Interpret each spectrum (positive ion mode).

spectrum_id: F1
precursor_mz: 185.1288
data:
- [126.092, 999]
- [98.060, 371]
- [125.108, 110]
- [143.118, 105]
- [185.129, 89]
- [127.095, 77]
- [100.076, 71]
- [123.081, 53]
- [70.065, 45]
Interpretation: [M+H]+ of C9H16N2O2, probably N-[3-(2-oxopyrrolidin-1-yl)propyl]acetamide, CC(=O)NCCCN1CCCC1=O. (p = 0.77). RT 3.3 min. Collision energy 20.
Structure candidates for C9H16N2O2 [M+H]+, most likely first: N-[3-(2-oxopyrrolidin-1-yl)propyl]acetamide, CC(=O)NCCCN1CCCC1=O (0.77) | none of these (0.23)
Peak assignments: 70.065 C4H8N+ pyrrolinium (proline/pyrrolidine immonium) | 98.060 C5H8NO+ | 100.076 C5H10NO+ | 123.081 C8H11O+ | 125.108 C7H13N2+ | 126.092 C7H12NO+ from *CCCN1CCCC1=O | 143.118 C7H15N2O+ | 185.129 precursor

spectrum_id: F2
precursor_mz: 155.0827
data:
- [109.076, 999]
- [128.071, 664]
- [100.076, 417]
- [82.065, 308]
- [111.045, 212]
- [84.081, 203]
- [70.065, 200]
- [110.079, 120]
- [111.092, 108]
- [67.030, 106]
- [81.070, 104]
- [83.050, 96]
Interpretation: [M+H]+ of C7H10N2O2, probably 1-(cyanomethyl)pyrrolidine-2-carboxylic acid, N#CCN1CCCC1C(=O)O. (p = 0.71) The spectrum may be mixed. RT 3.1 min. Collision energy 20.
Structure candidates for C7H10N2O2 [M+H]+, most likely first: 1-(cyanomethyl)pyrrolidine-2-carboxylic acid, N#CCN1CCCC1C(=O)O (0.71) | none of these (0.29)
Peak assignments: 67.030 C3H3N2+ | 70.065 C4H8N+ pyrrolinium (proline/pyrrolidine immonium) | 81.070 C6H9+ | 82.065 C5H8N+ | 83.050 C5H7O+ | 84.081 C5H10N+ | 100.076 C5H10NO+ | 109.076 C6H9N2+ | 111.045 C6H7O2+ | 111.092 C6H11N2+ | 128.071 C6H10NO2+

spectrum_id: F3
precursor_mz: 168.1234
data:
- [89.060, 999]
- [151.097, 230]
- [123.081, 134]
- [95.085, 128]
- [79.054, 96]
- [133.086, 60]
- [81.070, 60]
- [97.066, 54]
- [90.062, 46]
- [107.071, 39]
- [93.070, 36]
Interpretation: Precursor loses NH3 to 151.097. RT 3.3 min. Collision energy 20.

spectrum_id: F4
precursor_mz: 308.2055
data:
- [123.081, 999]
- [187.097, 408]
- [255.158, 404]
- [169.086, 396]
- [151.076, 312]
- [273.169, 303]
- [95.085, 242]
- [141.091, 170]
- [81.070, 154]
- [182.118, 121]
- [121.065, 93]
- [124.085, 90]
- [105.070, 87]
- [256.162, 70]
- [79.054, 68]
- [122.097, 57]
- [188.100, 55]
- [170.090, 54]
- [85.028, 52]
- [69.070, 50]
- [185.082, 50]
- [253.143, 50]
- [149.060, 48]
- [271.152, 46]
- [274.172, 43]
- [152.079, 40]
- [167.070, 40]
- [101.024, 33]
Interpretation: Likely formula C14H26O6 ([M+NH4]+, ion C14H30NO6+). (p = 0.89). RT 2.8 min. Collision energy 20.
Peak assignments: 69.070 C5H9+ | 79.054 C6H7+ | 81.070 C6H9+ | 85.028 C4H5O2+ | 95.085 C7H11+ | 105.070 C8H9+ | 121.065 C8H9O+ | 123.081 C8H11O+ | 141.091 C8H13O2+ | 149.060 C9H9O2+ | 151.076 C9H11O2+ | 169.086 C9H13O3+ | 255.158 C14H23O4+ | 273.169 C14H25O5+

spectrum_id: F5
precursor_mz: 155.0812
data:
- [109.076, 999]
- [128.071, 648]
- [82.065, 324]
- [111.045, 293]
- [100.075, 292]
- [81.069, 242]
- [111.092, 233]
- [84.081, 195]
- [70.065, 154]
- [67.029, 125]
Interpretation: [M+H]+ of C7H10N2O2; best candidate, uncertain: 1-(cyanomethyl)pyrrolidine-2-carboxylic acid, N#CCN1CCCC1C(=O)O. Class: Carboxylic acids and derivatives. A better scan would help confirm this. (p = 0.67) The spectrum may be mixed. RT 3.0 min. Collision energy 20.
Structure candidates for C7H10N2O2 [M+H]+, most likely first: 1-(cyanomethyl)pyrrolidine-2-carboxylic acid, N#CCN1CCCC1C(=O)O (0.67) | none of these (0.33)
Peak assignments: 67.029 C3H3N2+ | 70.065 C4H8N+ | 81.069 C6H9+ | 82.065 C5H8N+ | 84.081 C5H10N+ | 100.075 C5H10NO+ | 109.076 C6H9N2+ | 111.045 C6H7O2+ | 111.092 C6H11N2+ | 128.071 C6H10NO2+

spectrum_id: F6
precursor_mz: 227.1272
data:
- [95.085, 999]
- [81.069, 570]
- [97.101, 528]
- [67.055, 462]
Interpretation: Tentative composition C12H19O4+. (p = 0.57). RT 3.0 min. Collision energy 20.
Peak assignments: 67.055 C5H7+ | 81.069 C6H9+ | 95.085 C7H11+ | 97.101 C7H13+

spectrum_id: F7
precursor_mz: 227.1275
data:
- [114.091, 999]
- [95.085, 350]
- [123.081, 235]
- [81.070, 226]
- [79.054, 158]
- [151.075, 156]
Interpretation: Tentative composition C12H19O4+. A better scan would help confirm this. (p = 0.70). RT 3.1 min. Collision energy 20.
Peak assignments: 79.054 C6H7+ | 81.070 C6H9+ | 95.085 C7H11+ | 123.081 C8H11O+ | 151.075 C9H11O2+

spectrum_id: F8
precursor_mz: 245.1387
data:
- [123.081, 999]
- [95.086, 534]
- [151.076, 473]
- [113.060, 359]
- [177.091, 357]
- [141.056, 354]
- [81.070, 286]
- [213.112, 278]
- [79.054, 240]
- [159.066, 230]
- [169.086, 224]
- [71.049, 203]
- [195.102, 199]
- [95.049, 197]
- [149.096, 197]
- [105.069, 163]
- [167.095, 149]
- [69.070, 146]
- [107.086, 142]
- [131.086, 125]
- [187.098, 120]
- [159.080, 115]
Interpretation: Likely formula C12H22O6 ([M+H-H2O]+, ion C12H21O5+). This ion alone may not settle the call. (p = 0.87). RT 3.1 min. Collision energy 20.
Peak assignments: 69.070 C5H9+ | 71.049 C4H7O+ | 79.054 C6H7+ | 81.070 C6H9+ | 95.049 C6H7O+ | 95.086 C7H11+ | 105.069 C8H9+ | 107.086 C8H11+ | 113.060 C6H9O2+ | 123.081 C8H11O+ | 131.086 C10H11+ | 141.056 C7H9O3+ | 149.096 C10H13O+ | 151.076 C9H11O2+ | 159.066 C7H11O4+ | 159.080 C11H11O+ | 169.086 C9H13O3+ | 177.091 C11H13O2+ | 187.098 C9H15O4+ | 195.102 C11H15O3+ | 213.112 C11H17O4+

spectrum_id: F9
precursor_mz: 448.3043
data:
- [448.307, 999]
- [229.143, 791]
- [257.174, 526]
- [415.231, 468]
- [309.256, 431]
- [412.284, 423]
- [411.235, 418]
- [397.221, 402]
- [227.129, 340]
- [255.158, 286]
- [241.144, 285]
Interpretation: Ion formula C26H42NO5+; adduct and structure open. Class: Steroids and steroid derivatives. A better scan would help confirm this. (p = 0.98). RT 3.3 min. Collision energy 20.
Structure candidates for C26H43NO6 [M+H-H2O]+, most likely first: glycocholic acid, CC(CCC(=O)NCC(=O)O)C1CCC2C3C(O)CC4CC(O)CCC4(C)C3CC(O)C12C (0.13) | none of these (0.87)
Peak assignments: 227.129 C12H19O4+ | 229.143 C12H21O4+ | 241.144 C13H21O4+ | 255.158 C14H23O4+ | 257.174 C14H25O4+ | 309.256 C23H33+ | 412.284 C26H38NO3+ | 448.307 precursor

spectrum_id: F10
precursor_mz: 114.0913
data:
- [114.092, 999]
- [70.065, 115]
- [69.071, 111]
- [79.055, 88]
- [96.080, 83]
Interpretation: Likely formula C6H11NO ([M+H]+, ion C6H12NO+). (p = 0.79). RT 3.0 min. Collision energy 20.
Structure candidates for C6H13NO2 [M+H-H2O]+, most likely first: Aminocaproic acid, NCCCCCC(=O)O (0.08) | Leucine, CC(C)CC(N)C(=O)O (0.03) | none of these (0.89)
Peak assignments: 69.071 C5H9+ | 70.065 C4H8N+ | 79.055 C6H7+ | 96.080 C6H10N+ | 114.092 precursor

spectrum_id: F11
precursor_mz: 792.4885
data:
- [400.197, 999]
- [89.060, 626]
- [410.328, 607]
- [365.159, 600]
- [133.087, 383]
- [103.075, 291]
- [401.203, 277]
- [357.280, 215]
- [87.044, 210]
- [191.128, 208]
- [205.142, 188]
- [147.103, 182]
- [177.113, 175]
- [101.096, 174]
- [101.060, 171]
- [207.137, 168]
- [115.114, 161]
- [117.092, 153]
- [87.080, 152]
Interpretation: Fragments with one fitting formula: 115.114 C7H15O+, 89.060 C4H9O2+, 87.044 C4H7O2+. Often a marker: 89.060 (polyethylene glycol unit); isomers are possible. The spectrum may be mixed. RT 3.1 min. Collision energy 20.

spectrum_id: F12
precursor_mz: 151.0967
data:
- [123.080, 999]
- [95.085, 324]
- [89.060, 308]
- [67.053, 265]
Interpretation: Ion formula C6H15O4+; adduct and structure open. A better scan would help confirm this. Much of the strong signal is not assigned to this ion. RT 3.3 min. Collision energy 20.

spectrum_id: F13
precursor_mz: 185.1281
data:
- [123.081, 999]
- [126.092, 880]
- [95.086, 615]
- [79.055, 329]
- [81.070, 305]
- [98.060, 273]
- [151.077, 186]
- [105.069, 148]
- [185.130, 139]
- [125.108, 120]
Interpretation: Likely formula C9H16N2O2 ([M+H]+, ion C9H17N2O2+). (p = 0.78). RT 3.2 min. Collision energy 20.
Structure candidates for C9H16N2O2 [M+H]+, most likely first: N-[3-(2-oxopyrrolidin-1-yl)propyl]acetamide, CC(=O)NCCCN1CCCC1=O (0.48) | none of these (0.52)
Peak assignments: 79.055 C6H7+ | 81.070 C6H9+ | 95.086 C7H11+ | 98.060 C5H8NO+ | 105.069 C8H9+ | 123.081 C8H11O+ | 125.108 C7H13N2+ | 126.092 C7H12NO+ | 185.130 precursor

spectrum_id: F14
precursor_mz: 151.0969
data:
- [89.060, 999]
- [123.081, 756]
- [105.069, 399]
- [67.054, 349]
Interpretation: Likely formula C6H14O4 ([M+H]+, ion C6H15O4+). (p = 0.72). RT 3.3 min. Collision energy 20.
Structure candidates for C6H14O4 [M+H]+, most likely first: Triethylene glycol, OCCOCCOCCO (0.39) | none of these (0.61)
Peak assignments: 67.054 C5H7+ | 89.060 C4H9O2+

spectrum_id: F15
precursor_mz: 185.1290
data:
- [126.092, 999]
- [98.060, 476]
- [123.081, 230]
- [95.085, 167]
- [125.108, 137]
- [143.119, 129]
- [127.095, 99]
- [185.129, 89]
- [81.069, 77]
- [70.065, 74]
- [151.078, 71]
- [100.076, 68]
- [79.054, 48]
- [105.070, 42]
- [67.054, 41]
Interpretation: [M+H]+ of C9H16N2O2, probably N-[3-(2-oxopyrrolidin-1-yl)propyl]acetamide, CC(=O)NCCCN1CCCC1=O. Class: Pyrrolidines. (p = 0.75). RT 3.3 min. Collision energy 20.
Structure candidates for C9H16N2O2 [M+H]+, most likely first: N-[3-(2-oxopyrrolidin-1-yl)propyl]acetamide, CC(=O)NCCCN1CCCC1=O (0.75) | none of these (0.25)
Peak assignments: 67.054 C5H7+ | 70.065 C4H8N+ pyrrolinium (proline/pyrrolidine immonium) | 79.054 C6H7+ | 81.069 C6H9+ | 95.085 C7H11+ | 98.060 C5H8NO+ | 100.076 C5H10NO+ | 105.070 C8H9+ | 123.081 C8H11O+ | 125.108 C7H13N2+ | 126.092 C7H12NO+ from *CCCN1CCCC1=O | 143.119 C7H15N2O+ | 185.129 precursor

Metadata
Organism: Homo sapiens
MS platform: Bruker Impact II QqTOF
Sample metadata: method: HILIC; SeQuant ZIC-pHILIC Column; Bruker Impact II QqTOF; material: serum; clinical group: compensated NAFLD-related cirrhosis; chromatography: HILIC; SeQuant ZIC-pHILIC Column
Data set: Cirrhosis-related metabolomics study
